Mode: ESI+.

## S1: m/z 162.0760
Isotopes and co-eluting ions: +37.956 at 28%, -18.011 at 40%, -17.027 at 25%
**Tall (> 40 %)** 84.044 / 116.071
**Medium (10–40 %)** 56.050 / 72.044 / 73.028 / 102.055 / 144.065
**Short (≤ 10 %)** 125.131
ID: Neutral losses: H2O to 144.065, CH2O2 to 116.071, C2H4O2 to 102.055. Likely Glutamic acid gamma methyl ester, COC(=O)CCC(N)C(=O)O (C6H11NO4, [M+H]+). (p = 0.82). RT 420 s. Energy setting: 57.
Candidates for C6H11NO4 [M+H]+, with the chance of each: Glutamic acid gamma methyl ester, COC(=O)CCC(N)C(=O)O 82%; something else 18%

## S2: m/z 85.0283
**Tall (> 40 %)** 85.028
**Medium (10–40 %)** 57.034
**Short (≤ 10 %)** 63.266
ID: Neutral losses: CO to 57.034. Likely formula C4H4O2 ([M+H]+, ion C4H5O2+). A better scan would help confirm this. (p = 0.80). RT 419 s. Energy setting: 57.
Candidates for C4H6O3 [M+H-H2O]+, with the chance of each: T-HCA, O=C(O)C=CCO 10%; something else 90%

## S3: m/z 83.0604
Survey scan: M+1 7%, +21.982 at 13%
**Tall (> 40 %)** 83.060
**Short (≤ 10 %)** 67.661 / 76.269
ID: Ion formula C4H7N2+; adduct and structure open. A better scan would help confirm this. RT 403 s. Energy setting: 57.

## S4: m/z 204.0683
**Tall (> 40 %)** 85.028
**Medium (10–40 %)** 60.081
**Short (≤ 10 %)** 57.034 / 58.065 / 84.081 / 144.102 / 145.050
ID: By mass alone: 85.028 C4H5O2+, 60.081 C3H10N+. Formula candidates: C8H14NO3S+, score 0.52. The spectrum may be mixed. RT 421 s. Energy setting: 57.

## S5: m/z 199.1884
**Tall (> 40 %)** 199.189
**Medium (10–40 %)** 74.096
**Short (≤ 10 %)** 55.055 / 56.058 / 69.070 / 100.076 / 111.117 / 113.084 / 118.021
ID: Tentatively Azacyclotridecan-2-one, O=C1CCCCCCCCCCCN1 (C12H23NO, [M+H]+). What was isolated is the M+1 isotope of that ion. (p = 0.57). RT 423 s. Energy setting: 57.

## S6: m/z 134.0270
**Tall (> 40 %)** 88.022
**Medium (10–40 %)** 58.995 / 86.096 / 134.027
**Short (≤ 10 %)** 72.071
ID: Neutral losses: CH2O2 to 88.022, C2H5NO2 to 58.995. Likely Thiazolidine-4-carboxylic acid, O=C(O)C1CSCN1 (C4H7NO2S, [M+H]+). (p = 0.81). RT 419 s. Energy setting: 57.
Candidates for C4H7NO2S [M+H]+, with the chance of each: Thiazolidine-4-carboxylic acid, O=C(O)C1CSCN1 81%; something else 19%

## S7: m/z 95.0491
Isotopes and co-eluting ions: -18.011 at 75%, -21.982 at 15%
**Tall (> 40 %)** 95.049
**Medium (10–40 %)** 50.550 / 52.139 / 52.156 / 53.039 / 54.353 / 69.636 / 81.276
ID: Neutral losses: C2H2O to 53.039. Ion formula C6H7O+; adduct and structure open. A better scan would help confirm this. RT 417 s. Energy setting: 57.

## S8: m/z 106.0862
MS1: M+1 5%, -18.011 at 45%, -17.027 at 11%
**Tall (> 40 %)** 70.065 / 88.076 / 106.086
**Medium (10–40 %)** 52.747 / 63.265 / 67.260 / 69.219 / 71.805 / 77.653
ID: Neutral losses: H2O to 88.076, 2 H2O to 70.065. [M+H]+ of C4H11NO2; probably Diethanolamine, OCCNCCO or a near isomer. (p = 0.84). RT 417 s. Energy setting: 57.
Candidates for C4H11NO2 [M+H]+, with the chance of each: Diethanolamine, OCCNCCO 48%; something else 52%

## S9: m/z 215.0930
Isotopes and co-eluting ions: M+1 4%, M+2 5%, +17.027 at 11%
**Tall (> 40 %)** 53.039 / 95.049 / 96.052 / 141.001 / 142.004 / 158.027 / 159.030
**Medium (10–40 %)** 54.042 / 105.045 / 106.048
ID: Neutral losses: C4H8 to 159.030. By mass alone: 105.045 C6H5N2+, 95.049 C6H7O+, 53.039 C4H5+. RT 421 s. Energy setting: 57.

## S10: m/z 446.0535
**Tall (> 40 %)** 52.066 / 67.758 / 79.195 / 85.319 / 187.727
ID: Ion formula probably C20H21BrN3O2S+. A better scan would help confirm this. Much of the strong signal is not assigned to this ion. RT 400 s. Energy setting: 57.

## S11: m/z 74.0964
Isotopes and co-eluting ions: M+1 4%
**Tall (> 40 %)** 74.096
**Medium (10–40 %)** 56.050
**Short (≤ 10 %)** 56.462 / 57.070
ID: Neutral losses: NH3 to 57.070. Ion formula probably C4H12N+. RT 407 s. Energy setting: 57.

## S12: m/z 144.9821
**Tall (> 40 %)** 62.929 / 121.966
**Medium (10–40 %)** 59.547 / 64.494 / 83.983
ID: Likely inorganic or metal-containing ion. A better scan would help confirm this. (p = 0.78). RT 417 s. Energy setting: 57.

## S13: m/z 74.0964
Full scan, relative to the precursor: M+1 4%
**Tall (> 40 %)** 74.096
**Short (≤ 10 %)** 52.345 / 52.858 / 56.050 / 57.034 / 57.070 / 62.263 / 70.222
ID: Neutral losses: NH3 to 57.070. Ion formula probably C4H12N+. May be an in-source fragment. RT 403 s. Energy setting: 57.

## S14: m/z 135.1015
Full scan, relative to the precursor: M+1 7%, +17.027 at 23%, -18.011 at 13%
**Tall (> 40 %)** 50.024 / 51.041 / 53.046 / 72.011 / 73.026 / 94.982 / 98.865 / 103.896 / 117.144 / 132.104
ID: Ion formula C6H15O3+; adduct and structure open. A better scan would help confirm this. Much of the strong signal is not assigned to this ion. RT 399 s. Energy setting: 57.

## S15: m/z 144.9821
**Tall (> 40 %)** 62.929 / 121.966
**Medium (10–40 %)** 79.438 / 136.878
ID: Likely inorganic or metal-containing ion. A better scan would help confirm this. (p = 0.78). RT 413 s. Energy setting: 57.

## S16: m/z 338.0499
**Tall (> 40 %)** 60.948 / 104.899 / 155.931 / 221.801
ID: Likely inorganic or metal-containing ion. (p = 0.65). RT 401 s. Energy setting: 57.

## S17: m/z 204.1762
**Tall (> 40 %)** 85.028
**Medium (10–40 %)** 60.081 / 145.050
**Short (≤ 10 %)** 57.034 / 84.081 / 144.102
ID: By mass alone: 60.081 C3H10N+. The spectrum may be mixed. RT 419 s. Energy setting: 57.

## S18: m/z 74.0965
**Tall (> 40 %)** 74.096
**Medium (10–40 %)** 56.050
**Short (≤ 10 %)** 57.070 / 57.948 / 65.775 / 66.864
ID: Neutral losses: NH3 to 57.070. Ion formula C4H12N+; adduct and structure open. A better scan would help confirm this. RT 412 s. Energy setting: 57.

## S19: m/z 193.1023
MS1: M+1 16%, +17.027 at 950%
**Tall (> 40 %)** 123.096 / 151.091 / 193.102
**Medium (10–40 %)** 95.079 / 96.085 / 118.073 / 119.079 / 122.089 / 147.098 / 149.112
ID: Neutral losses: C2H2O to 151.091, CO2 to 149.112, CH2O2 to 147.098. RT 408 s. Energy setting: 57.

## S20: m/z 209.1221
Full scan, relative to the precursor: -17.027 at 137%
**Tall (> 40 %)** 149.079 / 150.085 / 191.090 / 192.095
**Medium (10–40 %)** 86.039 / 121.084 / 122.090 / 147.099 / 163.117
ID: Neutral losses: NH3 to 192.095, CH2O2 to 163.117. RT 408 s. Energy setting: 57.

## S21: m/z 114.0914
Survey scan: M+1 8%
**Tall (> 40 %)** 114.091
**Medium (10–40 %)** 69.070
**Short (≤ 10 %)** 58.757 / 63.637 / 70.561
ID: Neutral losses: CH3NO to 69.070. Ion formula C6H12NO+; adduct and structure open. A better scan would help confirm this. RT 411 s. Energy setting: 57.

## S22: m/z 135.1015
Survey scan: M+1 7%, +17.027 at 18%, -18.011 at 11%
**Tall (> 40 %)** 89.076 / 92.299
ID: Ion formula C6H15O3+; adduct and structure open. A better scan would help confirm this. Much of the strong signal is not assigned to this ion. RT 417 s. Energy setting: 57.

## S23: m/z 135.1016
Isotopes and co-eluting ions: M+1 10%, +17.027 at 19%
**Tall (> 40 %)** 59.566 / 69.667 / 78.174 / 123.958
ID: Ion formula C6H15O3+; adduct and structure open. A better scan would help confirm this. Much of the strong signal is not assigned to this ion. RT 423 s. Energy setting: 57.

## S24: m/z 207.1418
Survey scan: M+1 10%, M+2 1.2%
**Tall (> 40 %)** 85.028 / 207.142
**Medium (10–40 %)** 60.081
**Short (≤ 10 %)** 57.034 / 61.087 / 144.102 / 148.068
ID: Unassigned. RT 419 s. Energy setting: 57.

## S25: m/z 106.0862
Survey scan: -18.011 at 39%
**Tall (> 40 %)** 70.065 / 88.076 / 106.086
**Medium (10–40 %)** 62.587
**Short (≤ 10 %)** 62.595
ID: Neutral losses: H2O to 88.076, 2 H2O to 70.065. Likely Diethanolamine, OCCNCCO (C4H11NO2, [M+H]+). (p = 0.87). RT 412 s. Energy setting: 57.
Candidates for C4H11NO2 [M+H]+, with the chance of each: Diethanolamine, OCCNCCO 87%; something else 13%

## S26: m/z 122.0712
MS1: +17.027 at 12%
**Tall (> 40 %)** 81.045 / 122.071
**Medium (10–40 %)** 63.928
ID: Ion formula C6H8N3+; adduct and structure open. A better scan would help confirm this. (p = 0.98). RT 402 s. Energy setting: 57.

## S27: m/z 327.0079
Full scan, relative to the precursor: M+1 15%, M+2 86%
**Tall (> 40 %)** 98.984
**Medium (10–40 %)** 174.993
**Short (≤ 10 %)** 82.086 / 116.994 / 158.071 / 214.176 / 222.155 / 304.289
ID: Ion formula probably C9H19Cl3O4P+. (p = 0.88). RT 419 s. Energy setting: 57.
Candidates for C9H18Cl3O4P [M+H]+, with the chance of each: Tris(1-chloro-2-propyl)phosphate, CC(CCl)OP(=O)(OC(C)CCl)OC(C)CCl 30%; Tris(2-chloropropyl) phosphate, CC(Cl)COP(=O)(OCC(C)Cl)OCC(C)Cl 4%; something else 66%

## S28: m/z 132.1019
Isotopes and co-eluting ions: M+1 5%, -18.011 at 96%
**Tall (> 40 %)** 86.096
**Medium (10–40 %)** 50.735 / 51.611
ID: Neutral losses: CH2O2 to 86.096. Likely formula C6H13NO2 ([M+H]+, ion C6H14NO2+). Class: Carboxylic acids and derivatives. A better scan would help confirm this. (p = 0.72). RT 413 s. Energy setting: 57.
Candidates for C6H13NO2 [M+H]+, with the chance of each: Leucine, CC(C)CC(N)C(=O)O 25%; Isoleucine, CCC(C)C(N)C(=O)O 4%; something else 71%

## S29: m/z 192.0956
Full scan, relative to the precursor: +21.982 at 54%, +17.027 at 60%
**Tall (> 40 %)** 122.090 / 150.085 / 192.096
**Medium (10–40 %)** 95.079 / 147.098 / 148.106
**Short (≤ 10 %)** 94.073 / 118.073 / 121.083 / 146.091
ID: Neutral losses: C2H2O to 150.085, CO2 to 148.106. RT 407 s. Energy setting: 57.

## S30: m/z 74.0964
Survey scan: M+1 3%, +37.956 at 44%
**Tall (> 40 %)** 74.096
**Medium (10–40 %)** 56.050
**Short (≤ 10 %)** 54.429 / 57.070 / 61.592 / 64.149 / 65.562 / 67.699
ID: Neutral losses: NH3 to 57.070. Ion formula probably C4H12N+. May be an in-source fragment. RT 417 s. Energy setting: 57.

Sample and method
Organism: Homo sapiens; Rickettsia parkeri
Mass spectrometer: Thermo Q Exactive HF hybrid Orbitrap
This injection: material: A549 cells; strain: A549; time: 4 days; treatment: Rickettsia parkeri infection; genotype: Rickettsia parkeri & human
Project: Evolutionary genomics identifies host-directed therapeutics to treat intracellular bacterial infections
